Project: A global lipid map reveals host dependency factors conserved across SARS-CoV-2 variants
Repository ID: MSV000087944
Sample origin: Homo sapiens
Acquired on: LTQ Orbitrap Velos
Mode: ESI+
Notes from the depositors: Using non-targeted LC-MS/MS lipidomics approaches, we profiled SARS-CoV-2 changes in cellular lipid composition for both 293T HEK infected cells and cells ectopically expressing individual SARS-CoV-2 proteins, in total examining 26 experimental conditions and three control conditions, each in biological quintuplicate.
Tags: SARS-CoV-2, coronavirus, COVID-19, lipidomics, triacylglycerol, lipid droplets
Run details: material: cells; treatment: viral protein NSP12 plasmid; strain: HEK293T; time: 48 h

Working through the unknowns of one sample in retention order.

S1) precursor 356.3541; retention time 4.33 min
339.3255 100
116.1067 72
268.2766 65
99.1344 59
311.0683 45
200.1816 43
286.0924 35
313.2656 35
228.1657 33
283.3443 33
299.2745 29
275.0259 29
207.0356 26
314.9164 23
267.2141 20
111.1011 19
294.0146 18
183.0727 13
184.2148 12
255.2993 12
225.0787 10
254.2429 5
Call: The ion is C22H46NO2+. Much of the strong signal is not assigned to this ion.

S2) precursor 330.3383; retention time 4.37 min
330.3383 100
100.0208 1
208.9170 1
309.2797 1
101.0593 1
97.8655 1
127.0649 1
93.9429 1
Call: Best ion formula, uncertain: C20H44NO2+.

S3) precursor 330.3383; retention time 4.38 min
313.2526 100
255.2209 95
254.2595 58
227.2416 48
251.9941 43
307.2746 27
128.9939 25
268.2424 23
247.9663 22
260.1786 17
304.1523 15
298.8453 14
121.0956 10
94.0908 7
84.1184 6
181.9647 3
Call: Best ion formula, uncertain: C20H44NO2+. Much of the strong signal is not assigned to this ion.

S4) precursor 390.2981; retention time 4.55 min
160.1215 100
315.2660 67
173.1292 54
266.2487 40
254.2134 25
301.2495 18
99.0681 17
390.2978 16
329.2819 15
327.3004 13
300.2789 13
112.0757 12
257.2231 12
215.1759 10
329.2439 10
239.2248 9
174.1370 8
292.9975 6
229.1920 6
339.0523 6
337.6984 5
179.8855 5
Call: Losses from the precursor: C2H5NO2 to 315.2660. Small ions: 173.1292 C8H17N2O2+, 112.0757 C6H10NO+. Tentative formulas, best first: C19H40N3O5+ (score 0.44, explains 84%).

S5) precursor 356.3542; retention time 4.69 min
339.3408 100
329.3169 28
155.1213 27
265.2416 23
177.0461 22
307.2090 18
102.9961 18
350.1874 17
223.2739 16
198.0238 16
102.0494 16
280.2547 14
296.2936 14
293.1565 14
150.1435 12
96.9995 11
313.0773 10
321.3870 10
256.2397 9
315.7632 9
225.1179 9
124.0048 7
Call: Best ion formula, uncertain: C22H46NO2+. Much of the strong signal is not assigned to this ion.

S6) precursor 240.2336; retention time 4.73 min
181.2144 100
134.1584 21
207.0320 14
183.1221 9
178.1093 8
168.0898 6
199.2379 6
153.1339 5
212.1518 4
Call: Best ion formula, uncertain: C15H30NO+. This scan alone may not settle the call. Much of the strong signal is not assigned to this ion.

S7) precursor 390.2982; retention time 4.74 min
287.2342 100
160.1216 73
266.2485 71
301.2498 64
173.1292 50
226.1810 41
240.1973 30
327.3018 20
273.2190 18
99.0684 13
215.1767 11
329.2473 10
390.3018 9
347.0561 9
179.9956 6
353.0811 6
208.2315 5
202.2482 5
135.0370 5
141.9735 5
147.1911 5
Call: Small ions: 173.1292 C8H17N2O2+. Tentative formulas, best first: C19H40N3O5+ (score 0.21, explains 76%).

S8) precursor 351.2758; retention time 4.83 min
133.0865 100 C6H13O3+
239.1506 15 C10H23O6+
177.1134 14 C8H17O4+
179.8049 5
324.0214 5
151.0976 4 C6H15O4+
Call: [M+H]+ of C18H38O6; best candidate, uncertain: 3,6,9,12,15-Pentaoxatricosan-1-ol, CCCCCCCCOCCOCCOCCOCCOCCO. Class: Organooxygen compounds.
Candidates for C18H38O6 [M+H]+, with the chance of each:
- 3,6,9,12,15-Pentaoxatricosan-1-ol, CCCCCCCCOCCOCCOCCOCCOCCO: 70%
- something else: 30%

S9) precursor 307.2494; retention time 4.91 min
133.0866 100 C6H13O3+
195.1237 44 C8H19O5+
151.0973 20 C6H15O4+
177.1123 15 C8H17O4+
107.0712 10 C4H11O3+
307.2503 7 C16H35O5+ (precursor)
113.1333 3
200.9035 3
156.8292 3
230.8827 3
117.0912 3
246.2454 3
Call: Likely CCCCCCCCOCCOCCOCCOCCO (C16H34O5, [M+H]+). Class: Organooxygen compounds.
Candidates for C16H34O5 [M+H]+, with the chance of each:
- CCCCCCCCOCCOCCOCCOCCO: 82%
- something else: 18%

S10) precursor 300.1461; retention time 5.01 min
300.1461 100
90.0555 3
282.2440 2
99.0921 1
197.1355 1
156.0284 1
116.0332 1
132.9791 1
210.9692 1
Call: Small ions: 99.0921 C5H11N2+, 90.0555 C3H8NO2+.

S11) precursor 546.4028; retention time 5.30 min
133.0865 100
291.2335 72 C19H31O2+
247.2071 54 C17H27O+
165.0911 32 C10H13O2+
177.1130 29
121.0655 25 C8H9O+
403.2376 20
209.1194 16
147.0816 14 C10H11O+
351.0342 7
255.2063 7
268.8243 7
521.4476 7
423.4251 7
472.8352 7
302.1261 6
102.1073 6
220.9344 6
168.2201 6
272.1571 6
340.3150 6
Call: Tentatively CCCCCCCCCc1ccc(OCCOCCOCCOCCOCCOCCOCCO)cc1 or a related isomer (C29H52O8, [M+NH4]+).
Candidates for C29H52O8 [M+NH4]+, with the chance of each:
- CCCCCCCCCc1ccc(OCCOCCOCCOCCOCCOCCOCCO)cc1: 21%
- CCCCCCC(C)(C)c1ccc(OCCOCCOCCOCCOCCOCCOCCO)cc1: 17%
- something else: 62%

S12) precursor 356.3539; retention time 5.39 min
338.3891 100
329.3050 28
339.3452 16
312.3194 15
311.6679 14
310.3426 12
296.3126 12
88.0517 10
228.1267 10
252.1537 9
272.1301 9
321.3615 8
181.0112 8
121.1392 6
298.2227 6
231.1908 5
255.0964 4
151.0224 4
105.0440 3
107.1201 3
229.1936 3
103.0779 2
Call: Best ion formula, uncertain: C22H46NO2+. Much of the strong signal is not assigned to this ion.

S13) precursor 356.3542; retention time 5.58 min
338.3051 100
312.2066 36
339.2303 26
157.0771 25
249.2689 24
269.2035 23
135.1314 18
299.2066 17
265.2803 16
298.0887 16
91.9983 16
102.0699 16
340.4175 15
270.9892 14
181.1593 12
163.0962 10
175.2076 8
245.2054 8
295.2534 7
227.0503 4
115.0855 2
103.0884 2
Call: Best ion formula, uncertain: C22H46NO2+. This scan alone may not settle the call. Much of the strong signal is not assigned to this ion.

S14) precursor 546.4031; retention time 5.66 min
133.0866 100
291.2336 82 C19H31O2+
165.0916 62 C10H13O2+
247.2069 45 C17H27O+
209.1190 29 C12H17O3+
121.0652 29 C8H9O+
177.1127 22
403.2342 19 C20H35O8+
335.2578 12
215.9165 8
147.0810 7 C10H11O+
444.6713 7
138.9636 7
384.7801 7
210.0074 6
91.0082 6
408.1376 6
260.8789 5
Call: Tentatively CCCCCCCCCc1ccc(OCCOCCOCCOCCOCCOCCOCCO)cc1 or a related isomer (C29H52O8, [M+NH4]+).
Candidates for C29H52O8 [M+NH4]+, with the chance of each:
- CCCCCCCCCc1ccc(OCCOCCOCCOCCOCCOCCOCCO)cc1: 21%
- CCCCCCC(C)(C)c1ccc(OCCOCCOCCOCCOCCOCCOCCO)cc1: 17%
- something else: 62%

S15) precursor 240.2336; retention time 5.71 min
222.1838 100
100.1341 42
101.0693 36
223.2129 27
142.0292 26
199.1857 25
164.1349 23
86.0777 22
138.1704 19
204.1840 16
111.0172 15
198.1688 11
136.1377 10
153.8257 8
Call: Best ion formula, uncertain: C15H30NO+. This scan alone may not settle the call. Much of the strong signal is not assigned to this ion.

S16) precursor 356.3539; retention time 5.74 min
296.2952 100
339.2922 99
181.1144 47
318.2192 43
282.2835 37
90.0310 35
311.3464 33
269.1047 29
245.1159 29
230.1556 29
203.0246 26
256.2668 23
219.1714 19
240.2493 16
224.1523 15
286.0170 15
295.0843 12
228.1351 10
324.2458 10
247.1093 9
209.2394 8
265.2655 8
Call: The ion is C22H46NO2+. Much of the strong signal is not assigned to this ion.

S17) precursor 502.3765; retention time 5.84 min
133.0866 100
291.2333 63
165.0918 56 C10H13O2+
359.2070 39 C18H31O7+
121.0654 36 C8H9O+
247.2068 33 C17H27O+
209.1188 28 C12H17O3+
177.1130 25
264.2697 19 C18H34N+
147.0824 10
315.1840 8
360.8827 7
473.0211 6
485.3500 6 C27H49O7+ loss of NH3
149.0980 5
173.0798 5
408.8046 5
175.0049 5
390.8672 5
191.1084 5 C12H15O2+
128.9551 5
322.0963 5
Call: Tentatively CCCCCCCCCc1ccc(OCCOCCOCCOCCOCCOCCO)cc1 or a related isomer (C27H48O7, [M+NH4]+). Class: Benzene and substituted derivatives.
Candidates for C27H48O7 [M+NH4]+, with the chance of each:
- CCCCCCCCCc1ccc(OCCOCCOCCOCCOCCOCCO)cc1: 37%
- CCCCCCC(C)(C)c1ccc(OCCOCCOCCOCCOCCOCCO)cc1: 29%
- CCC(C)CCC(CC)c1ccc(OCCOCCOCCOCCOCCOCCO)cc1: 4%
- something else: 30%

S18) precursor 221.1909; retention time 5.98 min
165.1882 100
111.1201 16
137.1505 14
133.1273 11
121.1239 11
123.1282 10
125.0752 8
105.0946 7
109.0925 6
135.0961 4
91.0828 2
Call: The ion is C15H25O+. This scan alone may not settle the call. Much of the strong signal is not assigned to this ion.

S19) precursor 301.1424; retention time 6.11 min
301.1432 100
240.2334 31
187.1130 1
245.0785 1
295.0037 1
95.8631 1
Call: Best ion formula, uncertain: C16H22NaO4+.

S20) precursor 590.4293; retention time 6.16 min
133.0865 100
291.2332 70 C19H31O2+
247.2065 51 C17H27O+
177.1124 26
121.0652 25 C8H9O+
165.0916 23 C10H13O2+
147.0814 10 C10H11O+
209.1180 10 C12H17O3+
335.2605 9
149.0973 8 C10H13O+
324.0256 7
273.2224 5 C19H29O+
447.2555 5
349.1653 5
252.2952 5
161.9478 5
340.0134 4
262.2179 4 C17H28NO+
191.1081 4 C12H15O2+
465.1379 4
250.0542 4
108.9041 4
Call: Tentatively CCCCCCCCCc1ccc(OCCOCCOCCOCCOCCOCCOCCOCCO)cc1 or a related isomer (C31H56O9, [M+NH4]+).
Candidates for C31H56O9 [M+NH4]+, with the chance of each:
- CCCCCCCCCc1ccc(OCCOCCOCCOCCOCCOCCOCCOCCO)cc1: 29%
- CCC(C)CCC(CC)c1ccc(OCCOCCOCCOCCOCCOCCOCCOCCO)cc1: 4%
- CCCCCCC(C)(C)c1ccc(OCCOCCOCCOCCOCCOCCOCCOCCO)cc1: 4%
- CCCCC(CCCC)c1ccc(OCCOCCOCCOCCOCCOCCOCCOCCO)cc1: 3%
- something else: 60%

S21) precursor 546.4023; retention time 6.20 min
133.0865 100
291.2330 66 C19H31O2+
165.0919 50 C10H13O2+
247.2071 49 C17H27O+
177.1130 30
121.0656 26 C8H9O+
209.1183 20 C12H17O3+
403.2325 15
147.0817 12 C10H11O+
273.2237 7
335.2605 6
290.1890 6
529.3755 4 C29H53O8+ loss of NH3
155.9565 4
402.8975 4
154.9373 3
248.1040 3
221.2430 3
120.1443 3
192.9907 3
Call: Tentatively CCCCCCCCCc1ccc(OCCOCCOCCOCCOCCOCCOCCO)cc1 or a related isomer (C29H52O8, [M+NH4]+).
Candidates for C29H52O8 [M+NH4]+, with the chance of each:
- CCCCCCCCCc1ccc(OCCOCCOCCOCCOCCOCCOCCO)cc1: 21%
- CCCCCCC(C)(C)c1ccc(OCCOCCOCCOCCOCCOCCOCCO)cc1: 17%
- something else: 62%

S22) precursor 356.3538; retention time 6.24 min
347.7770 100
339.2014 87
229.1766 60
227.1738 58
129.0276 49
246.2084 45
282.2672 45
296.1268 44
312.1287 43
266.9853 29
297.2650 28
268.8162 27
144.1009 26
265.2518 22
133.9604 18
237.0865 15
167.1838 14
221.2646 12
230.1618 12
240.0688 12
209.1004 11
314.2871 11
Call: Best ion formula, uncertain: C22H46NO2+. Much of the strong signal is not assigned to this ion.
